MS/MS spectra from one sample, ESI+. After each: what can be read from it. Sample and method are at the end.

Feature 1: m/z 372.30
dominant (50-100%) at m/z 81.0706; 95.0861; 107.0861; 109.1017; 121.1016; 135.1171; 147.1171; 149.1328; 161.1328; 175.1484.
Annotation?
By mass alone: 161.1328 C12H17+, 149.1328 C11H17+, 147.1171 C11H15+, 135.1171 C10H15+, 109.1017 C8H13+, 107.0861 C8H11+, 95.0861 C7H11+, 81.0706 C6H9+. Retention 5.8 min.

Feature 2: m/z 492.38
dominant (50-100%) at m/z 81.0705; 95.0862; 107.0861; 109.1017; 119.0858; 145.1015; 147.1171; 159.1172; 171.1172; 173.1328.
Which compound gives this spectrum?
By mass alone: 173.1328 C13H17+, 171.1172 C13H15+, 159.1172 C12H15+, 147.1171 C11H15+, 145.1015 C11H13+, 119.0858 C9H11+, 109.1017 C8H13+, 107.0861 C8H11+, 95.0862 C7H11+, 81.0705 C6H9+. Retention 5.8 min.

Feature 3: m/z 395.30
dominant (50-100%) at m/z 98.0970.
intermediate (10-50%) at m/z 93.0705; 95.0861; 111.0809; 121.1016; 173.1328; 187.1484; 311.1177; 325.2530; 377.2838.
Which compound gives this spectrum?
By mass alone: 173.1328 C13H17+, 111.0809 C7H11O+, 98.0970 C6H12N+, 95.0861 C7H11+, 93.0705 C7H9+. Retention 5.9 min.

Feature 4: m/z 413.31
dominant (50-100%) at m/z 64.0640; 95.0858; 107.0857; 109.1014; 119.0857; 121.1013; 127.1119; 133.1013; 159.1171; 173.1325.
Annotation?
By mass alone: 173.1325 C13H17+, 159.1171 C12H15+, 127.1119 C8H15O+, 119.0857 C9H11+, 109.1014 C8H13+, 107.0857 C8H11+, 95.0858 C7H11+. Retention 6.0 min.

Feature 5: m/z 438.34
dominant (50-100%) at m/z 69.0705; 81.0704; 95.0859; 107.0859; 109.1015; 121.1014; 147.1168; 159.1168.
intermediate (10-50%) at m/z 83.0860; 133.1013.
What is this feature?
By mass alone: 159.1168 C12H15+, 147.1168 C11H15+, 109.1015 C8H13+, 107.0859 C8H11+, 95.0859 C7H11+, 83.0860 C6H11+, 81.0704 C6H9+, 69.0705 C5H9+. Retention 6.0 min.

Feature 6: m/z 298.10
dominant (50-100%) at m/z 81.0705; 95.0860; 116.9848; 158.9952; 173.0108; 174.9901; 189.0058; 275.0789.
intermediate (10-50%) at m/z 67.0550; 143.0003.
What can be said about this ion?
By mass alone: 95.0860 C7H11+, 81.0705 C6H9+, 67.0550 C5H7+. Retention 6.1 min.

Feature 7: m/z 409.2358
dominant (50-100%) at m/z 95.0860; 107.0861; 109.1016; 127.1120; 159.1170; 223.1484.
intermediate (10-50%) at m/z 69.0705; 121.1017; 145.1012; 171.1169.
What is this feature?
By mass alone: 171.1169 C13H15+, 159.1170 C12H15+, 145.1012 C11H13+, 127.1120 C8H15O+, 109.1016 C8H13+, 107.0861 C8H11+, 95.0860 C7H11+, 69.0705 C5H9+. Retention 6.1 min.

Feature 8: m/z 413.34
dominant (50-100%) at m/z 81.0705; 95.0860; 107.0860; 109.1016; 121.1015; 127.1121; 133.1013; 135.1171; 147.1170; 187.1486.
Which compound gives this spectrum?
By mass alone: 147.1170 C11H15+, 135.1171 C10H15+, 127.1121 C8H15O+, 109.1016 C8H13+, 107.0860 C8H11+, 95.0860 C7H11+, 81.0705 C6H9+. Retention 6.2 min.

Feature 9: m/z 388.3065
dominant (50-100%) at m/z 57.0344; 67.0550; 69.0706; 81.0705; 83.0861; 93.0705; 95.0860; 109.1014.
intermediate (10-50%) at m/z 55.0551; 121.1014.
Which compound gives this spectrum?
By mass alone: 109.1014 C8H13+, 95.0860 C7H11+, 93.0705 C7H9+, 83.0861 C6H11+, 81.0705 C6H9+, 69.0706 C5H9+, 67.0550 C5H7+. Retention 6.2 min.

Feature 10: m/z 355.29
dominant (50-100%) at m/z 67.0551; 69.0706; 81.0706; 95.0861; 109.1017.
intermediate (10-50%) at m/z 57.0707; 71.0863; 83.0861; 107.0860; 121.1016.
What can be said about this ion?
By mass alone: 109.1017 C8H13+, 107.0860 C8H11+, 95.0861 C7H11+, 83.0861 C6H11+, 81.0706 C6H9+, 71.0863 C5H11+, 69.0706 C5H9+. Retention 6.2 min.

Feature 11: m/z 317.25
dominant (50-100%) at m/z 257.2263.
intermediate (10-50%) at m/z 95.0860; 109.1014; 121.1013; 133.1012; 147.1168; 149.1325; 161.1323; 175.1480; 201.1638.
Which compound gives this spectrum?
By mass alone: 109.1014 C8H13+, 95.0860 C7H11+. Retention 6.3 min.

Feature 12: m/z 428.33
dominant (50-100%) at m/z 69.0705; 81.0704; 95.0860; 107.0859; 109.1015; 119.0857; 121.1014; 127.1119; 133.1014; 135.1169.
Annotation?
By mass alone: 135.1169 C10H15+, 127.1119 C8H15O+, 119.0857 C9H11+, 109.1015 C8H13+, 107.0859 C8H11+, 95.0860 C7H11+, 81.0704 C6H9+, 69.0705 C5H9+. Retention 6.4 min.

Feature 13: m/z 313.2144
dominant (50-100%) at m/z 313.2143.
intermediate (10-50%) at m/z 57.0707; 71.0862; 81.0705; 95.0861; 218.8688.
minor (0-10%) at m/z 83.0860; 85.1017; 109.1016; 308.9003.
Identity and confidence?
By mass alone: 109.1016 C8H13+, 95.0861 C7H11+, 85.1017 C6H13+, 83.0860 C6H11+, 81.0705 C6H9+, 71.0862 C5H11+. Retention 6.5 min.

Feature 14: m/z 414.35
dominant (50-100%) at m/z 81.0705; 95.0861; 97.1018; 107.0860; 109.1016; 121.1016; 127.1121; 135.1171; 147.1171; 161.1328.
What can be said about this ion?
By mass alone: 161.1328 C12H17+, 147.1171 C11H15+, 135.1171 C10H15+, 127.1121 C8H15O+, 109.1016 C8H13+, 107.0860 C8H11+, 97.1018 C7H13+, 95.0861 C7H11+, 81.0705 C6H9+. Retention 6.5 min.

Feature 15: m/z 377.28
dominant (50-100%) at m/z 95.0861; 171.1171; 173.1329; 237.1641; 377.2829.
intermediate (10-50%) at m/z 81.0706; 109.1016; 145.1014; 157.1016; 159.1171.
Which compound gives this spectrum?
By mass alone: 173.1329 C13H17+, 171.1171 C13H15+, 159.1171 C12H15+, 157.1016 C12H13+, 145.1014 C11H13+, 109.1016 C8H13+, 95.0861 C7H11+, 81.0706 C6H9+. Retention 6.6 min.

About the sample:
Sample origin: Euphorbiaceae
Mass spectrometer: Q-Exactive Plus
Preparation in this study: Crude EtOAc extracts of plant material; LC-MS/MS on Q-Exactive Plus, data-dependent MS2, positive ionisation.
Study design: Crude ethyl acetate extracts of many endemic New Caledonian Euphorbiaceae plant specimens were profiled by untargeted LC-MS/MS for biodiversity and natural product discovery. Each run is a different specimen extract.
Method: Q-Exactive Plus, ddMS2, positive mode
Material: plant crude extract
Extract: ethyl acetate
Setting: New Caledonia
Project: New Caledonian Euphorbiaceae part2
